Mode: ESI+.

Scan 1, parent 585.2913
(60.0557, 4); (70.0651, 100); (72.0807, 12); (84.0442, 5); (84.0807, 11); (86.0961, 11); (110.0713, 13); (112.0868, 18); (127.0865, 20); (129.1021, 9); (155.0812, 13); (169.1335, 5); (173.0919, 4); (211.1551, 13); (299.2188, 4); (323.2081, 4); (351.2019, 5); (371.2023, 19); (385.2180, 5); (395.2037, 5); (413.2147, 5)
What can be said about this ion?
Small ions: 169.1335 C9H17N2O+, 155.0812 C7H11N2O2+, 129.1021 C6H13N2O+, 127.0865 C6H11N2O+, 112.0868 C5H10N3+, 110.0713 C5H8N3+, 86.0961 C5H12N+, 84.0807 C5H10N+, 84.0442 C4H6NO+, 72.0807 C4H10N+, 70.0651 C4H8N+. Commonly read as 70.0651 (proline immonium), though other structures fit. Eluted at 194 s.

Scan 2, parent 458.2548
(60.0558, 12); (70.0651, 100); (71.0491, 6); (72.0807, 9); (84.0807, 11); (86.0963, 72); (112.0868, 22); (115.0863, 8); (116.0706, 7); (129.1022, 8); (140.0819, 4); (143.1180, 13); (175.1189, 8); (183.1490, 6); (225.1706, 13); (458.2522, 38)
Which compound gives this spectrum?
Formula candidates: C27H32N5O2+ (97% of fragment height). Small ions: 143.1180 C7H15N2O+, 129.1022 C6H13N2O+, 116.0706 C5H10NO2+, 115.0863 C5H11N2O+, 112.0868 C5H10N3+, 86.0963 C5H12N+, 84.0807 C5H10N+, 72.0807 C4H10N+, 71.0491 C4H7O+, 70.0651 C4H8N+. Commonly read as 86.0963 (leucine or isoleucine immonium), 70.0651 (proline immonium), though other structures fit. Eluted at 204 s.

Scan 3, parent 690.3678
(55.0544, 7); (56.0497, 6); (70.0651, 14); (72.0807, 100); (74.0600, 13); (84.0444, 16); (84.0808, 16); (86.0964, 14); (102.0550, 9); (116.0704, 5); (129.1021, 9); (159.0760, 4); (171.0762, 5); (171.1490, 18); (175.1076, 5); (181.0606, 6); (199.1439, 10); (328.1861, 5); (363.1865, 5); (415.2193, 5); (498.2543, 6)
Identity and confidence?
Small ions: 171.1490 C9H19N2O+, 129.1021 C6H13N2O+, 116.0704 C5H10NO2+, 102.0550 C4H8NO2+, 86.0964 C5H12N+, 84.0808 C5H10N+, 84.0444 C4H6NO+, 74.0600 C3H8NO+, 72.0807 C4H10N+, 70.0651 C4H8N+, 56.0497 C3H6N+, 55.0544 C4H7+. Commonly read as 84.0808 (lysine or pipecolate immonium), 84.0444 (glutamate or glutamine fragment), though other structures fit. Eluted at 206 s.

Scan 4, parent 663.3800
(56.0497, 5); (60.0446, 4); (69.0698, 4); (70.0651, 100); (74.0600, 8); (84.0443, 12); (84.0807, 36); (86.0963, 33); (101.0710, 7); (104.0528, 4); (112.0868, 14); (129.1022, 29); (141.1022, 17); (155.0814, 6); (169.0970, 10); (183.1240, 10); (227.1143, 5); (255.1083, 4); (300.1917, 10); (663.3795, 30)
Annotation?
Formula candidates: C30H55N4O12+ (97% of fragment height). Small ions: 169.0970 C8H13N2O2+, 155.0814 C7H11N2O2+, 141.1022 C7H13N2O+, 129.1022 C6H13N2O+, 112.0868 C5H10N3+, 101.0710 C4H9N2O+, 86.0963 C5H12N+, 84.0807 C5H10N+, 84.0443 C4H6NO+, 74.0600 C3H8NO+, 70.0651 C4H8N+, 56.0497 C3H6N+. Commonly read as 86.0963 (leucine or isoleucine immonium), 84.0807 (lysine or pipecolate immonium), 70.0651 (proline immonium), though other structures fit. Eluted at 226 s.

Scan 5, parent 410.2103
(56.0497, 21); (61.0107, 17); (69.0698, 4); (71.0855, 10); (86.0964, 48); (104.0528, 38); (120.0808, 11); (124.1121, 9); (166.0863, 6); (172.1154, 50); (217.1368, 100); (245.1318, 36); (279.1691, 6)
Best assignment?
C20H32N3O4S+; most likely C20H31N3O4S as [M+H]+. No structure assigned. Eluted at 266 s.
Possible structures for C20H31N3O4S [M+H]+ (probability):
Met-Leu-Phe acetate salt, CSCCC(N)C(=O)NC(CC(C)C)C(=O)NC(Cc1ccccc1)C(=O)O: 0.30
Met-Ile-Phe, CCC(C)C(NC(=O)C(N)CCSC)C(=O)NC(Cc1ccccc1)C(=O)O: 0.10
none of these: 0.60
Peaks:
56.0497 C3H6N+
61.0107 C2H5S+
69.0698 C5H9+
71.0855 C5H11+
86.0964 C5H12N+
104.0528 C4H10NS+
120.0808 C8H10N+
124.1121 C8H14N+
166.0863 C9H12NO2+
172.1154 C9H18NS+
217.1368 C10H21N2OS+
279.1691 C15H23N2O3+

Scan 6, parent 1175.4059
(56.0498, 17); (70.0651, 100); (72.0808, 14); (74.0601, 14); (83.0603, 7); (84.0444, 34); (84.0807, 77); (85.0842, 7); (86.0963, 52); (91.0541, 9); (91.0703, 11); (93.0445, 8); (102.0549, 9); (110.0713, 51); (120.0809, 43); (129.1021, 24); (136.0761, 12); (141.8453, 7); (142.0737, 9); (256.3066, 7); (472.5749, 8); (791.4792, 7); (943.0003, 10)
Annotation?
Small ions: 136.0761 C8H10NO+, 129.1021 C6H13N2O+, 120.0809 C8H10N+, 110.0713 C5H8N3+, 102.0549 C4H8NO2+, 93.0445 C5H5N2+, 91.0541 C7H7+, 86.0963 C5H12N+, 84.0807 C5H10N+, 84.0444 C4H6NO+, 83.0603 C4H7N2+, 74.0601 C3H8NO+, 72.0808 C4H10N+, 70.0651 C4H8N+, 56.0498 C3H6N+. Commonly read as 120.0809 (phenylalanine immonium), 110.0713 (histidine immonium), 86.0963 (leucine or isoleucine immonium), though other structures fit. Eluted at 284 s.

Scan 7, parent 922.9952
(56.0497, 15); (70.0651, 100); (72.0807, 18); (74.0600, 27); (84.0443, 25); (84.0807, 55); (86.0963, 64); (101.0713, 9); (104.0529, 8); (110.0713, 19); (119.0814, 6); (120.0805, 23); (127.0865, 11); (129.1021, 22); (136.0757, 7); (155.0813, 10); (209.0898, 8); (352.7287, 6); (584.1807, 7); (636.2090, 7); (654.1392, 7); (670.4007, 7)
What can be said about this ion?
Small ions: 155.0813 C7H11N2O2+, 136.0757 C8H10NO+, 129.1021 C6H13N2O+, 127.0865 C6H11N2O+, 120.0805 C8H10N+, 119.0814 C4H11N2O2+, 110.0713 C5H8N3+, 101.0713 C4H9N2O+, 86.0963 C5H12N+, 84.0807 C5H10N+, 84.0443 C4H6NO+, 74.0600 C3H8NO+, 72.0807 C4H10N+, 70.0651 C4H8N+, 56.0497 C3H6N+. Commonly read as 120.0805 (phenylalanine immonium), 110.0713 (histidine immonium), 86.0963 (leucine or isoleucine immonium), though other structures fit. Eluted at 284 s.

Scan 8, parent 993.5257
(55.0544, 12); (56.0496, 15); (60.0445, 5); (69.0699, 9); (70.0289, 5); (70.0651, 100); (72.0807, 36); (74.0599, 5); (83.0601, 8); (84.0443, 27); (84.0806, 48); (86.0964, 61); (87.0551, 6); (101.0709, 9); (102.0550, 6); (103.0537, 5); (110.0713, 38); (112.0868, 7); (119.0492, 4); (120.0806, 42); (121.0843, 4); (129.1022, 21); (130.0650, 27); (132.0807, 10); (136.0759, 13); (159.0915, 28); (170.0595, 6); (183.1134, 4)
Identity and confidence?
Small ions: 159.0915 C10H11N2+, 136.0759 C8H10NO+, 132.0807 C9H10N+, 130.0650 C9H8N+, 129.1022 C6H13N2O+, 120.0806 C8H10N+, 112.0868 C5H10N3+, 110.0713 C5H8N3+, 102.0550 C4H8NO2+, 101.0709 C4H9N2O+, 87.0551 C3H7N2O+, 86.0964 C5H12N+, 84.0806 C5H10N+, 84.0443 C4H6NO+, 83.0601 C4H7N2+, 72.0807 C4H10N+, 70.0651 C4H8N+, 70.0289 C3H4NO+, 69.0699 C5H9+, 56.0496 C3H6N+, 55.0544 C4H7+. Commonly read as 159.0915 (tryptophan immonium), 130.0650 (indole methylene), 120.0806 (phenylalanine immonium), though other structures fit. Eluted at 289 s.

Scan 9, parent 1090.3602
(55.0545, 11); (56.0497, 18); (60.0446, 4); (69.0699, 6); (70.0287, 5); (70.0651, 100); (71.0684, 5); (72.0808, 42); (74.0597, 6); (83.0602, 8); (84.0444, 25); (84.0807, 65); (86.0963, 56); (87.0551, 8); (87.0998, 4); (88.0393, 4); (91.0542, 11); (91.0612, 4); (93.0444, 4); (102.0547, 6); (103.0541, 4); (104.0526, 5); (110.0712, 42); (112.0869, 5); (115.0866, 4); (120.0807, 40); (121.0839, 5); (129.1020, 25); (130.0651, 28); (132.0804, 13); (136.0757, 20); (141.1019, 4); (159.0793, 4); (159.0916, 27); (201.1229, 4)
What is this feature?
Small ions: 159.0916 C10H11N2+, 136.0757 C8H10NO+, 132.0804 C9H10N+, 130.0651 C9H8N+, 129.1020 C6H13N2O+, 120.0807 C8H10N+, 110.0712 C5H8N3+, 102.0547 C4H8NO2+, 91.0542 C7H7+, 87.0551 C3H7N2O+, 86.0963 C5H12N+, 84.0807 C5H10N+, 84.0444 C4H6NO+, 83.0602 C4H7N2+, 74.0597 C3H8NO+, 72.0808 C4H10N+, 70.0651 C4H8N+, 70.0287 C3H4NO+, 69.0699 C5H9+, 56.0497 C3H6N+, 55.0545 C4H7+. Commonly read as 159.0916 (tryptophan immonium), 136.0757 (tyrosine immonium), 130.0651 (indole methylene), though other structures fit. Eluted at 290 s.

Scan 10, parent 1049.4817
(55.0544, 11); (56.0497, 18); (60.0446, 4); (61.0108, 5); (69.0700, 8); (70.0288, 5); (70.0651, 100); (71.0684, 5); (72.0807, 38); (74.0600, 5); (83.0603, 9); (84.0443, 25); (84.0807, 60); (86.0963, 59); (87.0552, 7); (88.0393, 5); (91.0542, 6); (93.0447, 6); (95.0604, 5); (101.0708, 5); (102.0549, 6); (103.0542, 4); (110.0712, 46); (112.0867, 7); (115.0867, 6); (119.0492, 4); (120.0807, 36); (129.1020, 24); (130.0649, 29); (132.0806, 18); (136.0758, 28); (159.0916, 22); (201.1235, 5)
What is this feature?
Small ions: 159.0916 C10H11N2+, 136.0758 C8H10NO+, 132.0806 C9H10N+, 130.0649 C9H8N+, 129.1020 C6H13N2O+, 120.0807 C8H10N+, 115.0867 C5H11N2O+, 112.0867 C5H10N3+, 110.0712 C5H8N3+, 102.0549 C4H8NO2+, 93.0447 C5H5N2+, 91.0542 C7H7+, 88.0393 C3H6NO2+, 87.0552 C3H7N2O+, 86.0963 C5H12N+, 84.0807 C5H10N+, 84.0443 C4H6NO+, 83.0603 C4H7N2+, 74.0600 C3H8NO+, 72.0807 C4H10N+, 70.0651 C4H8N+, 70.0288 C3H4NO+, 69.0700 C5H9+, 56.0497 C3H6N+, 55.0544 C4H7+. Commonly read as 159.0916 (tryptophan immonium), 136.0758 (tyrosine immonium), 130.0649 (indole methylene), though other structures fit. Eluted at 290 s.

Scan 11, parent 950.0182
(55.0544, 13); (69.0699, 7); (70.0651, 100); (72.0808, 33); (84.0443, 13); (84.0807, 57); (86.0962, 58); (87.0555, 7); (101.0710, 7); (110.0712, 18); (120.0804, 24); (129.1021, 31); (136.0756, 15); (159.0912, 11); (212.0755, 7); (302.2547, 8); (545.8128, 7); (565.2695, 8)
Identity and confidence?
Small ions: 159.0912 C10H11N2+, 136.0756 C8H10NO+, 129.1021 C6H13N2O+, 120.0804 C8H10N+, 110.0712 C5H8N3+, 101.0710 C4H9N2O+, 87.0555 C3H7N2O+, 86.0962 C5H12N+, 84.0807 C5H10N+, 84.0443 C4H6NO+, 72.0808 C4H10N+, 70.0651 C4H8N+, 69.0699 C5H9+, 55.0544 C4H7+. Commonly read as 120.0804 (phenylalanine immonium), 110.0712 (histidine immonium), 86.0962 (leucine or isoleucine immonium), though other structures fit. Eluted at 298 s.

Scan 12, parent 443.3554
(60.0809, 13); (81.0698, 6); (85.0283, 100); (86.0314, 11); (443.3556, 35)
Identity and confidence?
Probably CAR 18:1;O, C25H47NO5, as [M+H]+. The selected precursor is its M+1 isotope peak. Eluted at 413 s.

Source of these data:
Organism or sample type: Mus musculus
Acquired on: Q Exactive
Sample: genotype: wild type; extract: 70% methanol; material: duodenum
Dataset: BAAT knockout mouse metabolome
Repository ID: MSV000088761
